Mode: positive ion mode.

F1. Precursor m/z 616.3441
122.060 92 C7H8NO+
152.069 202
170.083 105
188.092 602 C8H14NO4+
206.106 283
220.036 230 C7H11NO5P+
243.939 96
245.944 122
246.918 96
247.933 122
248.912 96
313.274 880 C19H37O3+
314.277 248
351.965 90
455.301 97 C25H43O7+
475.992 96
532.302 468 C26H47NO8P+
533.287 94 C26H46O9P+
540.007 122
580.326 266 C27H51NO10P+
598.326 158
616.345 999 C27H55NO12P+ precursor
ID: Ion C27H55NO12P+, likely [M+H]+ of C27H54NO12P; structure open. Class: Glycerophospholipids. A better scan would help confirm this. Eluted at 5.6 min.
Ranked candidates for C27H54NO12P [M+H]+: CCCCCCCCCCCCCCCC(=O)OCC(O)COP(=O)(O)OCCNCC1(O)OCC(O)C(O)C1O (27%); CCCCCCCCCCCCCCCC(=O)OC(CO)COP(=O)(O)OCCNCC1(O)OCC(O)C(O)C1O (17%); none of these (56%)

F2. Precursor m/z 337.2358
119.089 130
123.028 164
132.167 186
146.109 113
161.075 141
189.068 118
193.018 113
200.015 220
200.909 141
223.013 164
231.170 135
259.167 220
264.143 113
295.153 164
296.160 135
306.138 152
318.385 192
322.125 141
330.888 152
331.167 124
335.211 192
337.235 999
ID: Ion formula probably C20H33O4+. A better scan would help confirm this. Eluted at 5.1 min.

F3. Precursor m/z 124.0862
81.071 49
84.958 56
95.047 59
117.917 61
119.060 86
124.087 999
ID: Ion formula probably C6H10N3+. A better scan would help confirm this. Eluted at 5.4 min.

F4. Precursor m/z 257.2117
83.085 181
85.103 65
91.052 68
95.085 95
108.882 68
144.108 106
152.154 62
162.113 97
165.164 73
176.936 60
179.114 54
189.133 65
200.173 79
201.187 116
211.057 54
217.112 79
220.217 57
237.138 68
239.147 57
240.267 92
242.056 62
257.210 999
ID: Ion formula probably C15H29O3+. Eluted at 5.7 min.

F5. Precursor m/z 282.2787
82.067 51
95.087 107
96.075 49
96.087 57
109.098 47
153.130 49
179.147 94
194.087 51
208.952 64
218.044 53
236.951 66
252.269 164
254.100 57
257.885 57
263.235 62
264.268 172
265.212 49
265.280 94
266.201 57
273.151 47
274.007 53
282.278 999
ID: Ion formula probably C18H36NO+. Eluted at 5.4 min.

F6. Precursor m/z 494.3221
103.028 48
104.108 309 C5H14NO+
121.991 40
125.001 110
173.019 97
182.995 53
184.075 754 C12H10NO+
185.075 47
190.973 50
193.975 42
235.135 43
258.105 68
275.159 48
290.105 50
313.665 42
340.651 75
356.158 93
431.085 40
453.525 62
458.195 47
485.158 42
494.322 999 C24H49NO7P+ precursor
ID: A weak lead: LPC 16:1, C24H48NO7P, [M+H]+. Eluted at 5.6 min.

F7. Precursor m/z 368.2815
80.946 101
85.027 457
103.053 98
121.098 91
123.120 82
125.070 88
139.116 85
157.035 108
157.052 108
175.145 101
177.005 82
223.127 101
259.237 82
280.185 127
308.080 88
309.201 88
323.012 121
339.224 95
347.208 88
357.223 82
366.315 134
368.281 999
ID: Ion formula probably C21H38NO4+. A better scan would help confirm this. Eluted at 5.0 min.

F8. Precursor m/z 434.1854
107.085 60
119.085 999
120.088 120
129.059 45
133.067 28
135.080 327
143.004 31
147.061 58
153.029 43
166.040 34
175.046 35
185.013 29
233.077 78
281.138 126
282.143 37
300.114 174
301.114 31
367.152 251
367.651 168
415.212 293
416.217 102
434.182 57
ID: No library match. No formula scored well. Fragments with one fitting formula: 119.085 C9H11+, 107.085 C8H11+. Eluted at 5.1 min.

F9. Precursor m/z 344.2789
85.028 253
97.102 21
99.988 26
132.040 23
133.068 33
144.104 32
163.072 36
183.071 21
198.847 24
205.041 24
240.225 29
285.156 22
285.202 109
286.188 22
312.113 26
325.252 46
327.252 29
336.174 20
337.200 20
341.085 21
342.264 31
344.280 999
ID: The ion is C19H38NO4+. Eluted at 5.0 min.

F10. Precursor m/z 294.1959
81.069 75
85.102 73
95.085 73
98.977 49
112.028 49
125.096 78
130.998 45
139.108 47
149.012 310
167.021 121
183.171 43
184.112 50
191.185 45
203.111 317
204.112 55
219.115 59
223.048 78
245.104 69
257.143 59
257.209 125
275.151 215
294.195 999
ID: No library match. No formula scored well. Fragments with one fitting formula: 95.085 C7H11+, 85.102 C6H13+. Eluted at 5.7 min.

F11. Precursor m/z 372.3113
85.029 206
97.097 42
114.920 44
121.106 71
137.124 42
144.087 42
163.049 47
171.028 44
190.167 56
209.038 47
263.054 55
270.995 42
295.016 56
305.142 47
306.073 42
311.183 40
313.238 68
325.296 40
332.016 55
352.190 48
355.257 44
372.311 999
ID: Ion formula probably C21H42NO4+. Eluted at 5.6 min.

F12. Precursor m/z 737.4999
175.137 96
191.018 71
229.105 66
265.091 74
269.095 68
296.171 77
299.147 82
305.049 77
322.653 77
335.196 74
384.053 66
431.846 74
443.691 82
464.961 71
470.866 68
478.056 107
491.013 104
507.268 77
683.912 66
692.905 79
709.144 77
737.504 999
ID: Ion formula probably C36H74NaO13+. This ion alone may not settle the call. Eluted at 5.4 min.

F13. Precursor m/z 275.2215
83.088 116
85.095 85
91.054 88 C7H7+
95.086 216 C7H11+
97.065 94 C6H9O+
99.117 140 C7H15+
109.099 301
169.917 110
183.175 999 C12H23O+
188.977 79
201.185 228 C12H25O2+
219.196 94 C12H27O3+
228.092 97
234.942 107
237.916 94
248.149 88
250.942 100
253.950 97
257.210 500 C15H29O3+
258.210 116
263.128 85
273.051 110
ID: A weak lead: MG 12:0, C15H30O4, [M+H]+. Eluted at 5.6 min.

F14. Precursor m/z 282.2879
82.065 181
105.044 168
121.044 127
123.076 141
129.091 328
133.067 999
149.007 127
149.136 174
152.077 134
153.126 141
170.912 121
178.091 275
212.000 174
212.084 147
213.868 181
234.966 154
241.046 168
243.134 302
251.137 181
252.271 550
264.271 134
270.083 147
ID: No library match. No formula scored well. Fragments with one fitting formula: 82.065 C5H8N+. Eluted at 5.5 min.

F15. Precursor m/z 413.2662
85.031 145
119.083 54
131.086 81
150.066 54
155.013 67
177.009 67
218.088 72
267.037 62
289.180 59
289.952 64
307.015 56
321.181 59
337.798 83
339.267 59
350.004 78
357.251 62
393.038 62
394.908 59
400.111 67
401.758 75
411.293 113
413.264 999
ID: Ion formula probably C24H38NaO4+. A better scan would help confirm this. Eluted at 4.9 min.

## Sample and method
Source: Homo sapiens
Mass spectrometer: impact
Preparation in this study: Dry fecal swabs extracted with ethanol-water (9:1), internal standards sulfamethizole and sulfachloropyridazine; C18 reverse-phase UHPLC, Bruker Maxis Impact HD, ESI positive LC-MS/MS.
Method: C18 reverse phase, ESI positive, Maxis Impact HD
Time: day 0
Clinical group: healthy
Material: feces
Extract: ethanol-water (9:1)
Study: Malawi Legume Study
Accession: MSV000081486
